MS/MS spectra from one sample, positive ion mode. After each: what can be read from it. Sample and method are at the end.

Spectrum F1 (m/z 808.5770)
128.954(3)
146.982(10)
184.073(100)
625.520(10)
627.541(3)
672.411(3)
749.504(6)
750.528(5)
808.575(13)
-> Probably PC 38:6, C46H80NO8P, as [M+H]+. The selected precursor is its M+2 isotope peak. It comes off at 482 s.

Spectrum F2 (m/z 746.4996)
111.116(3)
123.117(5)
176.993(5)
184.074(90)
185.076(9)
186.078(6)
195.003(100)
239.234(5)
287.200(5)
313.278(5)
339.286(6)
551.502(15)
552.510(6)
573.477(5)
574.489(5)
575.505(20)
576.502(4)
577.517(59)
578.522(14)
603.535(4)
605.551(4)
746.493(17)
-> Tentative composition C39H73NO10P+. This scan alone may not settle the call. It comes off at 487 s.

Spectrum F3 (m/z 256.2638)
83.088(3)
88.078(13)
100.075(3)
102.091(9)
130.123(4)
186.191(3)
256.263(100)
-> The ion is C16H34NO+. This scan alone may not settle the call. It comes off at 501 s.

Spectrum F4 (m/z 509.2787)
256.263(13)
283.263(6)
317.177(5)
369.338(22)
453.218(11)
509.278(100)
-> The ion is C29H43NaO4P+. This ion alone may not settle the call. It comes off at 494 s.

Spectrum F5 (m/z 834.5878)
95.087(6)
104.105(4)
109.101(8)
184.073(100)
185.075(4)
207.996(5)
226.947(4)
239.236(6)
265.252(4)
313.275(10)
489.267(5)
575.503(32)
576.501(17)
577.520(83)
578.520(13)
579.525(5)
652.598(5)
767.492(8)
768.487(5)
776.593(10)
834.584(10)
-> A weak lead: PC 36:2;O3, C44H84NO11P, [M+H]+. This scan alone may not settle the call. It comes off at 513 s.
Peaks:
  m/z 109.101 C8H13+
  m/z 184.073 C5H15NO4P+
  m/z 313.275 C19H37O3+
  m/z 575.503 C37H67O4+
  m/z 576.501 C36H66NO4+
  m/z 577.520 C37H69O4+
  m/z 834.584 precursor

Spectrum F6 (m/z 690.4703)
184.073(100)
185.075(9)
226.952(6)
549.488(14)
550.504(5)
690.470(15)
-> Probably PS O-30:2, C36H68NO9P, as [M+H]+. It comes off at 510 s.
Peaks:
  m/z 184.073 C5H15NO4P+
  m/z 549.488 C35H65O4+
  m/z 690.470 precursor

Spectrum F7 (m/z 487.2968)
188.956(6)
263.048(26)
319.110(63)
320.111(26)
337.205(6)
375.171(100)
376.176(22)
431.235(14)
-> Tentatively CC(C)(C)c1cc2c(c(C(C)(C)C)c1)OP(=O)(O)Oc1c(cc(C(C)(C)C)cc1C(C)(C)C)C2 (C29H43O4P, [M+H]+). It comes off at 490 s.
Peaks:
  m/z 319.110 C17H20O4P+
  m/z 375.171 C21H28O4P+
  m/z 431.235 C25H36O4P+ (C4H8 lost)
Chance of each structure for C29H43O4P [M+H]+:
  CC(C)(C)c1cc2c(c(C(C)(C)C)c1)OP(=O)(O)Oc1c(cc(C(C)(C)C)cc1C(C)(C)C)C2, p=0.53
  CC(C)(C)c1ccc2c(C(C)(C)C)c1Cc1c(C(C)(C)C)ccc(c1C(C)(C)C)OP(=O)(O)O2, p=0.04
  COP1(=O)Oc2c(cc(C(C)(C)C)cc2C(C)(C)C)-c2cc(C(C)(C)C)cc(C(C)(C)C)c2O1, p=0.04
  CC(C)(C)c1cc2c(c(C(C)(C)C)c1)Cc1c(cc(C(C)(C)C)cc1C(C)(C)C)OP(=O)(O)O2, p=0.04
  not listed, p=0.35

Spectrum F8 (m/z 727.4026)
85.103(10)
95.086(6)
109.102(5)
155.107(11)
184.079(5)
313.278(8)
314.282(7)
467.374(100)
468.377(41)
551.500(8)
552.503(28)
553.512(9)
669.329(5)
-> A weak lead: PI 25:1;O, C34H63O14P, [M+H]+. This ion alone may not settle the call. It comes off at 470 s.
Peaks:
  m/z 95.086 C7H11+
  m/z 109.102 C8H13+
  m/z 155.107 C9H15O2+
  m/z 467.374 C28H51O5+

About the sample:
Source given for the study: food metagenome
Mass spectrometer: maXis
Preparation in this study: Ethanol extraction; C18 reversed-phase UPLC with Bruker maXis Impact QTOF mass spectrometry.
Run details: extract: ethanol; method: C18 RP-UPLC, Bruker maXis Impact QTOF; material: food
Study: ONR - Human Diet - QTOF
